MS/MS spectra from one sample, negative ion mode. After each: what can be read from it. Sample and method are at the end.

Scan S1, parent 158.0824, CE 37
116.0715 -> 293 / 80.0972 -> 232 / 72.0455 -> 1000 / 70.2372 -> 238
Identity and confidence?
Neutral losses: C2H2O to 116.0715. C7H12NO3-; most likely C7H13NO3 as [M-H]-. No structure assigned. It comes off at 19.4 min.

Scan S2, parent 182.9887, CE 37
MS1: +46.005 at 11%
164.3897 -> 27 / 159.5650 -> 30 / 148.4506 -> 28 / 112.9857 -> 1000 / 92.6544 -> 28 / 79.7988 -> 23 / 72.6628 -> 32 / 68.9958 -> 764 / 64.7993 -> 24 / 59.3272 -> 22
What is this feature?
Ion formula C3HF6O2-; adduct and structure open. This scan alone may not settle the call. It comes off at 19.4 min.

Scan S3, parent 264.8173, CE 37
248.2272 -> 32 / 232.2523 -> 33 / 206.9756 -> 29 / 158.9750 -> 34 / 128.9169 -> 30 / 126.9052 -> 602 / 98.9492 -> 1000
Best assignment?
Reads as inorganic or metal-containing ion. It comes off at 19.5 min.

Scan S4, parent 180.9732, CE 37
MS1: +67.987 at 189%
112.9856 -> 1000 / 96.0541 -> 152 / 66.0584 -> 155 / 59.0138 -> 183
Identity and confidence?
C3HF3NaO4-; most likely C2HF3O2 as [M-H+HCOONa]-. No structure assigned. Another ion of the same compound would help confirm this. It comes off at 19.5 min.

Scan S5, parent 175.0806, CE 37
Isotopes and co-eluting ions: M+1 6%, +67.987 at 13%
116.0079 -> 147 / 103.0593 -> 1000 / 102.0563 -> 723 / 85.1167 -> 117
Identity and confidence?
Neutral losses: C3H9N to 116.0079. Ion formula C7H12NO4-; adduct and structure open. The selected precursor is its M+1 isotope peak. It comes off at 19.5 min.

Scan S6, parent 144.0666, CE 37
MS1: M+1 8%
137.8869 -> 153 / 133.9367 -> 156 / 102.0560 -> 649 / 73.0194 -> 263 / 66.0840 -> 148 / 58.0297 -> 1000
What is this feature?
Neutral losses: C2H2O to 102.0560. [M-H]- of C6H11NO3; best candidate, uncertain: 4-acetamidobutanoate, CC(=O)NCCCC(=O)O. Class: Carboxylic acids and derivatives. It comes off at 19.5 min.
Chance of each structure for C6H11NO3 [M-H]-: 4-acetamidobutanoate, CC(=O)NCCCC(=O)O, p=61% | 2-acetamidobutanoic acid, CCC(NC(C)=O)C(=O)O, p=10% | other, p=29%

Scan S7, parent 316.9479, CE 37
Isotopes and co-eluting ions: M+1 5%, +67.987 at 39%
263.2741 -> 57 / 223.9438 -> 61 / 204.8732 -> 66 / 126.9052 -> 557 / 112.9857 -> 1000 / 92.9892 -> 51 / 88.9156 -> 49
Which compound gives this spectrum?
Reads as inorganic or metal-containing ion. It comes off at 19.5 min.

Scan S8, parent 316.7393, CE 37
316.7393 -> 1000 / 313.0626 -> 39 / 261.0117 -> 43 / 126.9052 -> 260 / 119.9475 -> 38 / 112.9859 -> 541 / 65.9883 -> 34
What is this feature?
Reads as inorganic or metal-containing ion. The spectrum may be mixed. It comes off at 19.6 min.

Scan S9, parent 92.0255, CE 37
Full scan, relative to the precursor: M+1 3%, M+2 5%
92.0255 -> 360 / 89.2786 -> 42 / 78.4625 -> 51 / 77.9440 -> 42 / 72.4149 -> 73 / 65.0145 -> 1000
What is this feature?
Neutral losses: HCN to 65.0145. C4H2N3-; most likely C4H3N3 as [M-H]-. No structure assigned. Class: Organonitrogen compounds. This scan alone may not settle the call. It comes off at 19.6 min.
Chance of each structure for C4H3N3 [M-H]-: 2-(aminomethylidene)propanedinitrile, N#CC(C#N)=CN, p=43% | 2-aminobut-2-enedinitrile, N#CC=C(N)C#N, p=4% | 1H-pyrazole-4-carbonitrile, N#Cc1cn[nH]c1, p=3% | other, p=50%

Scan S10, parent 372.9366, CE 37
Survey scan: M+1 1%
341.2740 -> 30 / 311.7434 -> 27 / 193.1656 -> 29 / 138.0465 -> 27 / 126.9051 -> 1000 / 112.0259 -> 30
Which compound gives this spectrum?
Reads as inorganic or metal-containing ion. It comes off at 19.6 min.

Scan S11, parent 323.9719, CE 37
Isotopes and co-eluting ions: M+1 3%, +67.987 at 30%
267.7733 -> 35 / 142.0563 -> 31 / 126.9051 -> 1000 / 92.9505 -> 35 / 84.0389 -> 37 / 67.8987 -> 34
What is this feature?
Reads as inorganic or metal-containing ion. It comes off at 19.6 min.

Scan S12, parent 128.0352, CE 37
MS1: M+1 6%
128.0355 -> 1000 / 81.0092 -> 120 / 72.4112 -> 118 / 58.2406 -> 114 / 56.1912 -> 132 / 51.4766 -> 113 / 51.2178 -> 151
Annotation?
Best ion formula, uncertain: C5H6NO3-. This scan alone may not settle the call. It comes off at 19.7 min.

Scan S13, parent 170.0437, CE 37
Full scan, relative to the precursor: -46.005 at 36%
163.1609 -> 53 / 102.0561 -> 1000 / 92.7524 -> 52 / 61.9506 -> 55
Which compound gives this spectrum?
Best ion formula, uncertain: C5H9NNaO4-. Another ion of the same compound would help confirm this. It comes off at 19.7 min.

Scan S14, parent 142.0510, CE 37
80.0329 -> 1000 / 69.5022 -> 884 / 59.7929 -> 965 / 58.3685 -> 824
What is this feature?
Best ion formula, uncertain: C6H8NO3-. This scan alone may not settle the call. Some main peaks are unassigned, so the spectrum may be mixed. It comes off at 19.7 min.

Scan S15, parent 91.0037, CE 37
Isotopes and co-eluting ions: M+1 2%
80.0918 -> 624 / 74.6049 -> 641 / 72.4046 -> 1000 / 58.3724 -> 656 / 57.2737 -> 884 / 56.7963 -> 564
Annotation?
Best ion formula, uncertain: C2H3O4-. This scan alone may not settle the call. Some main peaks are unassigned, so the spectrum may be mixed. It comes off at 19.8 min.

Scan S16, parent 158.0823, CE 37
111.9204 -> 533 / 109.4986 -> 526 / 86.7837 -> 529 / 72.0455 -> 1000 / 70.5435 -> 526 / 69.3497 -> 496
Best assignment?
Ion formula C7H12NO3-; adduct and structure open. This scan alone may not settle the call. Some main peaks are unassigned, so the spectrum may be mixed. It comes off at 19.8 min.

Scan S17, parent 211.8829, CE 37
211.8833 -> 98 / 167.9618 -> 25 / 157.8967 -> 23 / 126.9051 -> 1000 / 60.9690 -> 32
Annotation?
Reads as inorganic or metal-containing ion. It comes off at 19.8 min.

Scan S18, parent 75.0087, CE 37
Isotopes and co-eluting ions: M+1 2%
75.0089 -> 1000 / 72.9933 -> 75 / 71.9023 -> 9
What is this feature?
Ion formula C2H3O3-; adduct and structure open. May be an in-source fragment. It comes off at 19.9 min.

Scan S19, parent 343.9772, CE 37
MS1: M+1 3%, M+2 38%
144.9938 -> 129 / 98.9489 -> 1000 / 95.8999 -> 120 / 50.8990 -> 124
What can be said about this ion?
Reads as inorganic or metal-containing ion. It comes off at 19.9 min.

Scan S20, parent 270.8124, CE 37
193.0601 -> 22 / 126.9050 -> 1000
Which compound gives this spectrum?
Reads as inorganic or metal-containing ion. It comes off at 19.9 min.

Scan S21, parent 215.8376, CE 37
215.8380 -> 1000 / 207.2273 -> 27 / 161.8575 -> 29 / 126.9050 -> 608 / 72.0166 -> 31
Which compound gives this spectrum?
Reads as inorganic or metal-containing ion. It comes off at 19.9 min.

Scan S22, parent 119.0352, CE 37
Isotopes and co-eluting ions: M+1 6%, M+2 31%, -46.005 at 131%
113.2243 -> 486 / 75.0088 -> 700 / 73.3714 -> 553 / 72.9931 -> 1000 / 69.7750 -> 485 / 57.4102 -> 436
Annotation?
Neutral losses: C2H6O to 72.9931. Ion formula C4H7O4-; adduct and structure open. Some main peaks are unassigned, so the spectrum may be mixed. It comes off at 19.9 min.

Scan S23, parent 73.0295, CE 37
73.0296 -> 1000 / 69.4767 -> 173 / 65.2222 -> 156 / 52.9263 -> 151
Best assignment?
Ion formula C3H5O2-; adduct and structure open. Another ion of the same compound would help confirm this. The spectrum may be mixed. It comes off at 19.9 min.

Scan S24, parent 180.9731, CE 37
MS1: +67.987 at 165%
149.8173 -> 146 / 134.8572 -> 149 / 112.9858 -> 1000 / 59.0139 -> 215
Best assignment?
Reads as inorganic or metal-containing ion. It comes off at 19.9 min.

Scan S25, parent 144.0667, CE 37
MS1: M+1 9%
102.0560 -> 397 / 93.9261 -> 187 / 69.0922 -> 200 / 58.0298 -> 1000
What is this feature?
Neutral losses: C2H2O to 102.0560. [M-H]- of C6H11NO3; best candidate, uncertain: 4-acetamidobutanoate, CC(=O)NCCCC(=O)O. Class: Carboxylic acids and derivatives. It comes off at 19.9 min.
Chance of each structure for C6H11NO3 [M-H]-: 4-acetamidobutanoate, CC(=O)NCCCC(=O)O, p=60% | 2-acetamidobutanoic acid, CCC(NC(C)=O)C(=O)O, p=6% | other, p=34%

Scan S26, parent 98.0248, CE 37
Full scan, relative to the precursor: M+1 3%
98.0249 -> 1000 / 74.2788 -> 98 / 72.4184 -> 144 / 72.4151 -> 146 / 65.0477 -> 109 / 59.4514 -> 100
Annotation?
Ion formula C4H4NO2-; adduct and structure open. This scan alone may not settle the call. It comes off at 20.0 min.

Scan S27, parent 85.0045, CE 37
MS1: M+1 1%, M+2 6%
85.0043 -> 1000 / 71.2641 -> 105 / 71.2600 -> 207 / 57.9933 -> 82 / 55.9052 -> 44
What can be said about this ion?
Neutral losses: HCN to 57.9933. Ion formula C2HN2O2-; adduct and structure open. This scan alone may not settle the call. It comes off at 20.0 min.

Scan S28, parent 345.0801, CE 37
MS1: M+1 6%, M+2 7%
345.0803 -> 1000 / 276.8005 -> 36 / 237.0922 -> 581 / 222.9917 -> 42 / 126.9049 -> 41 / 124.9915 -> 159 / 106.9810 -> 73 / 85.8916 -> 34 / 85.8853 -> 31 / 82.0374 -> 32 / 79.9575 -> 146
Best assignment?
[M-H]- of C10H22N2O7S2; a weak lead is O=S(=O)(O)CCOS(=O)(=O)CCN1CCN(CCO)CC1 or something close to it. It comes off at 20.0 min.
Chance of each structure for C10H22N2O7S2 [M-H]-: O=S(=O)(O)CCOS(=O)(=O)CCN1CCN(CCO)CC1, p=40% | other, p=60%

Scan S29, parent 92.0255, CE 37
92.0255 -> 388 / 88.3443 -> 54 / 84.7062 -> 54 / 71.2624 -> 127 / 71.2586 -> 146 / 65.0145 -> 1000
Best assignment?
Neutral losses: HCN to 65.0145. C4H2N3-; most likely C4H3N3 as [M-H]-. No structure assigned. Class: Organonitrogen compounds. This scan alone may not settle the call. It comes off at 20.0 min.
Chance of each structure for C4H3N3 [M-H]-: 2-(aminomethylidene)propanedinitrile, N#CC(C#N)=CN, p=43% | 2-aminobut-2-enedinitrile, N#CC=C(N)C#N, p=4% | 1H-pyrazole-4-carbonitrile, N#Cc1cn[nH]c1, p=3% | other, p=50%

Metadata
Sample origin: Mus musculus
MS platform: Thermo Q Exactive Plus Orbitrap
Material: primary hepatocytes
Genotype: wild type
Treatment: 5 mM glutamine resupply after glutamine-free medium
Time: 60 min after glutamine
Sample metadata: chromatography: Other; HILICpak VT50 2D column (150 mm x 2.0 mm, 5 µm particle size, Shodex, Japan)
Dataset: GLS2KO vs WT mouse hepatocytes
Repository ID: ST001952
